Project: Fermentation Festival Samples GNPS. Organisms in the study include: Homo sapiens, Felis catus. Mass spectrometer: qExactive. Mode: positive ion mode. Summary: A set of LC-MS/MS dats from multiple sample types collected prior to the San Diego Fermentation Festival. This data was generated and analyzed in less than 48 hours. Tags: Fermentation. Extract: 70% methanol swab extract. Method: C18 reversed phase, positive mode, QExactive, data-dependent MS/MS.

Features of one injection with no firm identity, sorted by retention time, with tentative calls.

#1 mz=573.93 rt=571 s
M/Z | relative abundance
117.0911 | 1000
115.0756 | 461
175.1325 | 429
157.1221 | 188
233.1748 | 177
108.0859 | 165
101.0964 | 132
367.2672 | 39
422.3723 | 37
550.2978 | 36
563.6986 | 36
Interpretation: Small ions: 157.1221 C9H17O2+, 117.0911 C6H13O2+, 115.0756 C6H11O2+, 101.0964 C6H13O+. No formula scored well. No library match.

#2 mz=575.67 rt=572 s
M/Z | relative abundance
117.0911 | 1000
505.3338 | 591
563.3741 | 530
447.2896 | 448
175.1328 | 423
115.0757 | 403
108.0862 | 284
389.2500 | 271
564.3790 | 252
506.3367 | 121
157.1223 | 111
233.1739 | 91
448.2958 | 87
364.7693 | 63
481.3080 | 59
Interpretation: Small ions: 157.1223 C9H17O2+, 117.0911 C6H13O2+, 115.0757 C6H11O2+. No formula scored well. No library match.

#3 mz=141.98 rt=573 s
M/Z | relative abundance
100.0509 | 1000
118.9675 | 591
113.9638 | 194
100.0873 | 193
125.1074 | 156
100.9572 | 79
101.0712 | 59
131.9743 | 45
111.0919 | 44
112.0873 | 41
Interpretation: No formula scored well. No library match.

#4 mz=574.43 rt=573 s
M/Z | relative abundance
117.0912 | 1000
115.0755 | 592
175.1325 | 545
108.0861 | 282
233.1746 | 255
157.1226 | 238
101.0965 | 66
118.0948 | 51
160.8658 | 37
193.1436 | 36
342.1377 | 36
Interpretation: Small ions: 157.1226 C9H17O2+, 117.0912 C6H13O2+, 115.0755 C6H11O2+, 101.0965 C6H13O+. No formula scored well. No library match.

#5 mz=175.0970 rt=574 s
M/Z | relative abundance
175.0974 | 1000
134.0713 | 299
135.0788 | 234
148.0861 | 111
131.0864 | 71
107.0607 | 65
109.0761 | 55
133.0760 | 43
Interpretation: Small ions: 148.0861 C8H10N3+, 134.0713 C7H8N3+, 133.0760 C8H9N2+, 109.0761 C6H9N2+, 107.0607 C6H7N2+. No formula scored well. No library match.

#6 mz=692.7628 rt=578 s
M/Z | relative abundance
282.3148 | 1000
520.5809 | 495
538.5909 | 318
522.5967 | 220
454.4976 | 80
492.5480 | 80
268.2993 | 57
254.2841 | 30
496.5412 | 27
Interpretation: Likely inorganic or metal-containing ion. Confidence 0.80.

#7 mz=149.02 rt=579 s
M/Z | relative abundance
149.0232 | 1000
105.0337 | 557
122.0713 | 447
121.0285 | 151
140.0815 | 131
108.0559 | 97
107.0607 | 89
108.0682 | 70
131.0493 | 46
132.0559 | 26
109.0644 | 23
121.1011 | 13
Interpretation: No formula scored well. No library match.

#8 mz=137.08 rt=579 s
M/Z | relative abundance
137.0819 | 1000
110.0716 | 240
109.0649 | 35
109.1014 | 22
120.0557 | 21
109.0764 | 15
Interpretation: No formula scored well. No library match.
